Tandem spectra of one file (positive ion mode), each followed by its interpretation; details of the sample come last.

Scan(id=1, pepmass=492.3240, charge="1+", MZ=[57.0705, 125.8867, 177.9096, 251.0468, 307.1090, 308.1129, 363.1726, 364.1767, 419.2349, 475.2979], rel=[11, 2, 2, 52, 54, 4, 100, 14, 41, 11], label=["C4H9+", "", "", "C12H12O4P+", "C16H20O4P+ loss of C12H27N", "", "C20H28O4P+ loss of C8H19N", "", "C24H36O4P+ loss of C4H11N", "C28H44O4P+ loss of NH3"])
-> Tentatively bis(2,4-ditert-butylphenyl) hydrogen phosphate, CC(C)(C)c1ccc(OP(=O)(O)Oc2ccc(C(C)(C)C)cc2C(C)(C)C)c(C(C)(C)C)c1 (C28H43O4P, [M+NH4]+). Class: Organic phosphoric acids and derivatives. RT = 416 s.
Candidates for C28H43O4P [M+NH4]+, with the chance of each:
64% bis(2,4-ditert-butylphenyl) hydrogen phosphate, CC(C)(C)c1ccc(OP(=O)(O)Oc2ccc(C(C)(C)C)cc2C(C)(C)C)c(C(C)(C)C)c1
4% bis(2,6-ditert-butylphenyl) hydrogen phosphate, CC(C)(C)c1cccc(C(C)(C)C)c1OP(=O)(O)Oc1c(C(C)(C)C)cccc1C(C)(C)C
3% bis(3,5-ditert-butylphenyl) hydrogen phosphate, CC(C)(C)c1cc(OP(=O)(O)Oc2cc(C(C)(C)C)cc(C(C)(C)C)c2)cc(C(C)(C)C)c1
29% not listed

Scan(id=2, pepmass=283.1751, charge="1+", MZ=[71.0858, 83.0856, 89.0599, 133.0860, 161.2065, 214.0999, 231.8988, 242.2842, 259.8932, 283.1744], rel=[6, 5, 100, 35, 5, 6, 7, 32, 6, 5], label=["C5H11+", "C6H11+", "C4H9O2+ loss of C8H18O5", "C6H13O3+ loss of C6H14O4", "", "", "", "", "", "C12H27O7+ precursor"])
-> Likely Hexaethylene glycol, OCCOCCOCCOCCOCCOCCO or a close isomer (C12H26O7, [M+H]+). RT = 385 s.
Candidates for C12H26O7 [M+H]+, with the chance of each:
45% Hexaethylene glycol, OCCOCCOCCOCCOCCOCCO
55% not listed

Scan(id=3, pepmass=279.1590, charge="1+", MZ=[57.0706, 75.8953, 80.9481, 90.9767, 149.0237], rel=[4, 4, 23, 17, 100], label=["C4H9+", "", "", "", "C8H5O3+ loss of C8H18O"])
-> C16H23O4+; most likely C16H22O4 as [M+H]+. No structure assigned. RT = 408 s.
Candidates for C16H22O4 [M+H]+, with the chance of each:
28% Dibutyl phthalate, CCCCOC(=O)c1ccccc1C(=O)OCCCC
7% O=C1CCC2(CC1)OOC1(O2)C2CC3CC(C2)CC1C3
6% Diisobutyl phthalate, CC(C)COC(=O)c1ccccc1C(=O)OCC(C)C
59% not listed

Scan(id=4, pepmass=178.1228, charge="1+", MZ=[58.0656, 88.0215, 91.0543, 95.0493, 119.0493, 122.0599, 135.0316, 150.0552, 155.9753, 178.1225], rel=[20, 7, 12, 6, 47, 7, 6, 58, 15, 100], label=["C3H8N+ loss of C8H8O", "", "C7H7+ loss of C4H9NO", "C6H7O+ loss of C5H9N", "C8H7O+ loss of C3H9N", "C7H8NO+ loss of C4H8", "", "", "", "C11H16NO+ precursor"])
-> C11H16NO+; most likely C11H15NO as [M+H]+. No structure assigned. RT = 421 s

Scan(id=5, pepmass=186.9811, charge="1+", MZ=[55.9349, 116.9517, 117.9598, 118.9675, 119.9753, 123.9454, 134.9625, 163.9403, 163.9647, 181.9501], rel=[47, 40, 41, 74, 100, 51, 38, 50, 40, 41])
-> Reads as inorganic or metal-containing ion. RT = 389 s

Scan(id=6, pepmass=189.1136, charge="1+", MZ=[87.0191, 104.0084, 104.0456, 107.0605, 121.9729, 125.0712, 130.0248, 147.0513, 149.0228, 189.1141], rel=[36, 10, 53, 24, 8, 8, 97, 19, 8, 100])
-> Best ion formula, uncertain: C10H13N4+. Some main peaks are unassigned, so the spectrum may be mixed. RT = 400 s

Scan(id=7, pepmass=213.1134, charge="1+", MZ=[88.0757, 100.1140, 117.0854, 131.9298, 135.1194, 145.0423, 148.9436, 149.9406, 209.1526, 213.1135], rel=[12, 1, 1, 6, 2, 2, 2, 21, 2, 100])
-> Best ion formula, uncertain: C12H13N4+. This ion alone may not settle the call. RT = 420 s

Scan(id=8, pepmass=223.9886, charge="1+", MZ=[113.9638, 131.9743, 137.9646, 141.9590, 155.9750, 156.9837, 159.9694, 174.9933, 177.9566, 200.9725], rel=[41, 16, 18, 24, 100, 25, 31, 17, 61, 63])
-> Reads as inorganic or metal-containing ion. RT = 386 s

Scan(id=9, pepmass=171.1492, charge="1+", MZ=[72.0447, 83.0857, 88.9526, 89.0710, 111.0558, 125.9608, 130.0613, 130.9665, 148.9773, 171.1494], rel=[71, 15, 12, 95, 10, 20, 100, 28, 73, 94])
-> [M+H]+ of C9H18N2O, probably 3-Cyclohexyl-1,1-dimethylurea, CN(C)C(=O)NC1CCCCC1. RT = 413 s

Scan(id=10, pepmass=598.4531, charge="1+", MZ=[57.0703, 59.0495, 71.0858, 73.0287, 85.1015, 87.0439, 89.0597, 133.0861, 330.1364, 371.2251], rel=[24, 12, 20, 100, 11, 9, 60, 31, 7, 8], label=["C4H9+", "C3H7O+", "C5H11+", "C3H5O2+", "C6H13+", "C4H7O2+", "C4H9O2+", "C6H13O3+", "", ""])
-> Best ion formula, uncertain: C30H64NO10+. RT = 379 s.
Candidates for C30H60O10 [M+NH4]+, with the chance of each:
16% CCCCCCCCCCCCCC(=O)OCCOCCOCCOCCOCCOCCOCCOCCO
3% CCCCCCCCCCCCOCCOCCOCCOCCOCCOCCOCCOCCOC(C)=O
81% not listed

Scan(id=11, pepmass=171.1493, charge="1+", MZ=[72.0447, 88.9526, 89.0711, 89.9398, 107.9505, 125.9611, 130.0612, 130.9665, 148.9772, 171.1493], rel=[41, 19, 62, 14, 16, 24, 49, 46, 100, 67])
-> The ion is C9H19N2O+. A better scan would help confirm this. Some main peaks are unassigned, so the spectrum may be mixed. RT = 383 s

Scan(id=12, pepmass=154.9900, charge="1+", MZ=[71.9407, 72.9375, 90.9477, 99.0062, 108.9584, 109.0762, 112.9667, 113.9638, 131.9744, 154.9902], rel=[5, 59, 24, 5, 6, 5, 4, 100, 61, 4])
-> Reads as inorganic or metal-containing ion. RT = 418 s

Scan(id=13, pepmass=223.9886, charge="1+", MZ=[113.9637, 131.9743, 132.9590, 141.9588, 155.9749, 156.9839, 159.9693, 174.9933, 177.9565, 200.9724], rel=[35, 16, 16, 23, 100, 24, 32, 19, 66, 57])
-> Reads as inorganic or metal-containing ion. RT = 416 s

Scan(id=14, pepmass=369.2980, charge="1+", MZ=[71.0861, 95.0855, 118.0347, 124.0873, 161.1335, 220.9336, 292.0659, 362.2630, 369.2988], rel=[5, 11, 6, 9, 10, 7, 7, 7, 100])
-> The ion is C20H42NaO4+. This ion alone may not settle the call. RT = 382 s

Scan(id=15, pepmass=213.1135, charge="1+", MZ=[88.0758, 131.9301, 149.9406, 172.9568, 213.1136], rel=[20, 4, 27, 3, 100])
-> Best ion formula, uncertain: C12H13N4+. This ion alone may not settle the call. RT = 389 s

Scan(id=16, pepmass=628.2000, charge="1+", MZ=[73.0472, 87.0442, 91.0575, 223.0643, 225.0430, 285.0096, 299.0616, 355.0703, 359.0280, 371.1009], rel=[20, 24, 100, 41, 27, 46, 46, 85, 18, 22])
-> Reads as siloxane background ion. RT = 420 s

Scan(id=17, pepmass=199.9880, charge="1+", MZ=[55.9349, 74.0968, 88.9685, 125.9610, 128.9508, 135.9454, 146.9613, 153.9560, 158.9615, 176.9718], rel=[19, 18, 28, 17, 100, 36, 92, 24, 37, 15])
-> Reads as inorganic or metal-containing ion. RT = 412 s

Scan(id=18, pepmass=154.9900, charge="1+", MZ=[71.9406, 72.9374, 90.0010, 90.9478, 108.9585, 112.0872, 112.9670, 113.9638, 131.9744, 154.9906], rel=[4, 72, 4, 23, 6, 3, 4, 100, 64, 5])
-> Reads as inorganic or metal-containing ion. RT = 388 s

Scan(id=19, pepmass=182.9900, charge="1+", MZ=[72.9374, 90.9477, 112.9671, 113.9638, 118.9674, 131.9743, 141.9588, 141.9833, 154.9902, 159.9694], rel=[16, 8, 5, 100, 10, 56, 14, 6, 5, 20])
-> Reads as inorganic or metal-containing ion. RT = 401 s

Scan(id=20, pepmass=282.2789, charge="1+", MZ=[57.0705, 69.0701, 81.0701, 83.0858, 89.0598, 95.0855, 133.0861, 247.2420, 265.2525, 282.2795], rel=[35, 42, 22, 37, 100, 24, 31, 23, 22, 34], label=["C4H9+", "C5H9+", "C6H9+", "C6H11+ loss of C12H25NO", "", "C7H11+ loss of C11H25NO", "", "C18H31+ loss of H2O + NH3", "C18H33O+ loss of NH3", "C18H36NO+ precursor"])
-> The ion is C18H36NO+. RT = 378 s

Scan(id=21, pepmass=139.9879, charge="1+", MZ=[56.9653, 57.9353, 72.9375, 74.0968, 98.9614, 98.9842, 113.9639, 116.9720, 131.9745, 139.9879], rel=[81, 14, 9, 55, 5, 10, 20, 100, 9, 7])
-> Reads as inorganic or metal-containing ion. RT = 380 s

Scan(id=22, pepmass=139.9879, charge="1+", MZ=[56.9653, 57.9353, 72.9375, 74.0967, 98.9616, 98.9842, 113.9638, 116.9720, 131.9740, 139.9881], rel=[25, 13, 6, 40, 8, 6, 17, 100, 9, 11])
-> Reads as inorganic or metal-containing ion. RT = 411 s

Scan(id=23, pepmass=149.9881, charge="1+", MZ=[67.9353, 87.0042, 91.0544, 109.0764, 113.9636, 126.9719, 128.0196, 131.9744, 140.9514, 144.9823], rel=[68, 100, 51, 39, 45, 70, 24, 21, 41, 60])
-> No formula scored well. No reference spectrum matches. RT = 378 s

Scan(id=24, pepmass=475.2974, charge="1+", MZ=[57.0705, 89.0601, 251.0473, 252.0521, 290.2808, 307.1086, 308.1090, 336.7592, 363.1724, 419.2350], rel=[22, 6, 76, 6, 5, 71, 5, 5, 100, 16], label=["C4H9+", "", "C12H12O4P+", "", "", "", "", "", "C20H28O4P+ loss of C8H16", "C24H36O4P+ loss of C4H8"])
-> Tentatively bis(2,4-ditert-butylphenyl) hydrogen phosphate, CC(C)(C)c1ccc(OP(=O)(O)Oc2ccc(C(C)(C)C)cc2C(C)(C)C)c(C(C)(C)C)c1 (C28H43O4P, [M+H]+). RT = 414 s.
Candidates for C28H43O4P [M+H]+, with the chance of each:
58% bis(2,4-ditert-butylphenyl) hydrogen phosphate, CC(C)(C)c1ccc(OP(=O)(O)Oc2ccc(C(C)(C)C)cc2C(C)(C)C)c(C(C)(C)C)c1
42% not listed

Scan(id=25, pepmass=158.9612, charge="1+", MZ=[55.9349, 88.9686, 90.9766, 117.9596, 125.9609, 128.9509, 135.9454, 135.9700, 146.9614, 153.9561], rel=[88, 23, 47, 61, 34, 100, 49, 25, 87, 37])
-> Reads as inorganic or metal-containing ion. RT = 405 s

Scan(id=26, pepmass=194.1177, charge="1+", MZ=[58.0657, 89.0598, 107.0492, 111.9679, 125.9642, 135.0441, 135.0919, 136.0478, 152.0821, 194.1175], rel=[16, 7, 4, 1, 2, 59, 3, 2, 2, 100], label=["C3H8N+ loss of C8H8O2", "", "C7H7O+ loss of C4H9NO", "", "", "C8H7O2+ loss of C3H9N", "", "", "", "C11H16NO2+ precursor"])
-> C11H16NO2+; most likely C11H16NO2 as [M]+. No structure assigned. RT = 421 s.
Candidates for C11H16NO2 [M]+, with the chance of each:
51% (4-carboxyphenyl)methyl-trimethylazanium, C[N+](C)(C)Cc1ccc(C(=O)O)cc1
6% (3-carboxyphenyl)methyl-trimethylazanium, C[N+](C)(C)Cc1cccc(C(=O)O)c1
43% not listed

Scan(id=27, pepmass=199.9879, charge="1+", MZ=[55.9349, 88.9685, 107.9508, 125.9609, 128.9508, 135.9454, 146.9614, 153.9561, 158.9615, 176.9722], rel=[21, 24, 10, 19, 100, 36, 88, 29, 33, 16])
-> Reads as inorganic or metal-containing ion. RT = 382 s

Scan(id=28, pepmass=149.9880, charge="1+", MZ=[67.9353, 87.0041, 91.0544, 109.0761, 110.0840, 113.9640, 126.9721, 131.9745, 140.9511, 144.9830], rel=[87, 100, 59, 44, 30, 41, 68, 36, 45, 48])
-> No formula scored well. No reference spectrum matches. RT = 410 s

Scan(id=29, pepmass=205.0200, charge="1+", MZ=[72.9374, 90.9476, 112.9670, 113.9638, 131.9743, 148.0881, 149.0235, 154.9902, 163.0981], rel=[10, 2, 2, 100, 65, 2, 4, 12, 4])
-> Reads as inorganic or metal-containing ion. RT = 421 s

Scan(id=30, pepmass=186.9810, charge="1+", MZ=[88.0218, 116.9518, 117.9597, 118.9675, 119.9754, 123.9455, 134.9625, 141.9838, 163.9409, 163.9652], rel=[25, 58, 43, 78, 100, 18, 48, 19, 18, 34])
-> Reads as inorganic or metal-containing ion. RT = 420 s

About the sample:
Instrument: Q Exactive
Study design: Evaluation dataset for a computational Kendrick mass filter that removes oligomer (polymer) ions from mass spectra. Runs include plasma reference material, plasma spiked with polyethylene glycol or swab extract, and the polymer and swab extract alone.
Preparation in this study: DDA LC-MS/MS on Q Exactive; plasma (NIST SRM 1950) alone or spiked with PEG or swab extract.
Sample: method: DDA, Q Exactive; run type: standard; material: polyethylene glycol
Dataset: KendrickMassFilter EvaluationDataset PUBLIC
Accession: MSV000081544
